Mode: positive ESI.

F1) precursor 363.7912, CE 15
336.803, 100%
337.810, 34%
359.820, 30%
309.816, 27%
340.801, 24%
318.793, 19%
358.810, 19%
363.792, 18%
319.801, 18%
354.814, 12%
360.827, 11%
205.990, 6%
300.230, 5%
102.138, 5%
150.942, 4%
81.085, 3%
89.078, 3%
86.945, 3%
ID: Reads as inorganic or metal-containing ion.

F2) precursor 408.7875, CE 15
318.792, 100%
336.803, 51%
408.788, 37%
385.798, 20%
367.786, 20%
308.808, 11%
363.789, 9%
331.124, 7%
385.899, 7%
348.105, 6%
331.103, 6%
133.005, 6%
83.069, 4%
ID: Reads as inorganic or metal-containing ion.

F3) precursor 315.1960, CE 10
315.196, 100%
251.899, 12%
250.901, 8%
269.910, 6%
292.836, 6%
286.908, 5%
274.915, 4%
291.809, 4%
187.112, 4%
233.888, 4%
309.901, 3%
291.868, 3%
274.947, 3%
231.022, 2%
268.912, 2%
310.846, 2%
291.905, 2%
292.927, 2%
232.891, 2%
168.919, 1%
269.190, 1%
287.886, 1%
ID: Tentative composition C20H27O3+.

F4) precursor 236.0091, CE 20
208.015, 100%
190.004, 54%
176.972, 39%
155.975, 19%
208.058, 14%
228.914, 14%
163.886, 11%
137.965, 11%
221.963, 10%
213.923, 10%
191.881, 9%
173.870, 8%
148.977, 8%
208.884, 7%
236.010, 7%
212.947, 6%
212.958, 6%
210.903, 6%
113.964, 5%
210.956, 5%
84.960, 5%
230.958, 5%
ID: Reads as inorganic or metal-containing ion.

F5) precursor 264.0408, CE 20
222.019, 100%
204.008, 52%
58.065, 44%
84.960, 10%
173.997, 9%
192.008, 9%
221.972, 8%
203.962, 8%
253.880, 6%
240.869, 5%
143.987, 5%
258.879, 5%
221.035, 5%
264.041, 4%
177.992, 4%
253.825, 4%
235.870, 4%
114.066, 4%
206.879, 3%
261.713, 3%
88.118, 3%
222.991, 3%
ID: Probably not a sample metabolite as such: iron adduct ion, FeC7H16N2O5+.

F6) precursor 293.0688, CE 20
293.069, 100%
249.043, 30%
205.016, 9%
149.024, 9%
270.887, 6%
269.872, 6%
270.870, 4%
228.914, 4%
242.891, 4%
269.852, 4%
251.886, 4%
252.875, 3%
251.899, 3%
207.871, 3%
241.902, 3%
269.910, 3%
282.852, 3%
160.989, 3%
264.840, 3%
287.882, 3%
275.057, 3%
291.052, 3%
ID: Formula candidates: C11H17O7S+ (score 0.10, explains 26%).

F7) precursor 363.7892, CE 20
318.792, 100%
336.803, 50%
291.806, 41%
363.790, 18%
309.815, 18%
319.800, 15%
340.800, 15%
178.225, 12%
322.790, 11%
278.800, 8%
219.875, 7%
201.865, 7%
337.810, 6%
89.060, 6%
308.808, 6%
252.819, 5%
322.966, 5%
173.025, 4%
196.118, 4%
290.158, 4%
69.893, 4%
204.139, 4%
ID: Reads as inorganic or metal-containing ion.

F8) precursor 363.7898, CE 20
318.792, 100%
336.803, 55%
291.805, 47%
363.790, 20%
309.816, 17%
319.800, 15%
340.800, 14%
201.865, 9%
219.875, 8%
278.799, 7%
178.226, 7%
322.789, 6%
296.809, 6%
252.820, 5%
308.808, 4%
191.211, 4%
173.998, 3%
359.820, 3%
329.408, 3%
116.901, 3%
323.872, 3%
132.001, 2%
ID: Reads as inorganic or metal-containing ion.

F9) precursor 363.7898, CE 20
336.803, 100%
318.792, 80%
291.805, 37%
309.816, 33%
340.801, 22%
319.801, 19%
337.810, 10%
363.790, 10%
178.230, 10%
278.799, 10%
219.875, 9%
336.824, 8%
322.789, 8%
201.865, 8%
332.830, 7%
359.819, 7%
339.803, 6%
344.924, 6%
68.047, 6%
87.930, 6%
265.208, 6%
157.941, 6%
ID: Reads as inorganic or metal-containing ion.

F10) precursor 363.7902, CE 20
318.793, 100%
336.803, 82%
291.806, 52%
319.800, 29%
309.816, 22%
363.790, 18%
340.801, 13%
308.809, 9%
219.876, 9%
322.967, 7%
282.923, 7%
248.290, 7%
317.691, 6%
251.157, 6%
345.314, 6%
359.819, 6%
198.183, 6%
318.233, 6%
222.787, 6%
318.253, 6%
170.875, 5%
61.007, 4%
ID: Reads as inorganic or metal-containing ion.

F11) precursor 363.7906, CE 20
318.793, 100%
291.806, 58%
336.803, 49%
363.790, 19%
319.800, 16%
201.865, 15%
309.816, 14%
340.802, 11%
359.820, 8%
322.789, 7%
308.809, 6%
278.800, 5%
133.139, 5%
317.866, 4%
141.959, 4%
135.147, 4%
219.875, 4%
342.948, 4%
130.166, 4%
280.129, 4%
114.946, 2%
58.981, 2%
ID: Reads as inorganic or metal-containing ion.

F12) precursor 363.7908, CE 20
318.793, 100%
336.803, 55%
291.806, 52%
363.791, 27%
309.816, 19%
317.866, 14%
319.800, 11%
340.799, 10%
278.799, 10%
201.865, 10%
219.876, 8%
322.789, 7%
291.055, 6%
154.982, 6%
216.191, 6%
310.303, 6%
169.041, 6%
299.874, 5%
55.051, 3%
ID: Reads as inorganic or metal-containing ion.

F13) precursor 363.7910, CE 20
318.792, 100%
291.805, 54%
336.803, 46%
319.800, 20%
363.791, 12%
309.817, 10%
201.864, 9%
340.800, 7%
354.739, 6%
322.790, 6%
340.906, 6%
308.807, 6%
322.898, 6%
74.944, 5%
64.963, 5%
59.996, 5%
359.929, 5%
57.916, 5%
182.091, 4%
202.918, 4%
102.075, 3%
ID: Reads as inorganic or metal-containing ion.

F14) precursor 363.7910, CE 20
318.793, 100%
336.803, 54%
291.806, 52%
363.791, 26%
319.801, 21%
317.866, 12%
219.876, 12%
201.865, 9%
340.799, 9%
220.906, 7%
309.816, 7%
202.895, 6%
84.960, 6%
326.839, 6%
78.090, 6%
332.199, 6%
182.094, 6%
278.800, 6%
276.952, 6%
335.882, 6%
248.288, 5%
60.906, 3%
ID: Reads as inorganic or metal-containing ion.

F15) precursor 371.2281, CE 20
89.060, 100% "C4H9O2+"
133.086, 97% "C6H13O3+"
248.901, 90%
329.958, 53%
230.890, 40%
177.112, 21% "C8H17O4+"
266.911, 19%
202.039, 9%
366.814, 9%
371.228, 9% "precursor"
111.044, 8% "C6H7O2+"
299.813, 7%
200.001, 6%
342.931, 6%
281.876, 5%
129.055, 5% "C6H9O3+"
246.025, 5%
335.160, 5%
271.917, 5%
202.958, 5%
185.980, 4%
87.060, 3%
ID: Tentatively Octaethylene glycol, OCCOCCOCCOCCOCCOCCOCCOCCO (C16H34O9, [M+H]+).
Candidates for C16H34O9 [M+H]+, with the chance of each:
  Octaethylene glycol, OCCOCCOCCOCCOCCOCCOCCOCCO (0.66)
  something else (0.34)

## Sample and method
Species named by the depositors: Homo sapiens
Dataset: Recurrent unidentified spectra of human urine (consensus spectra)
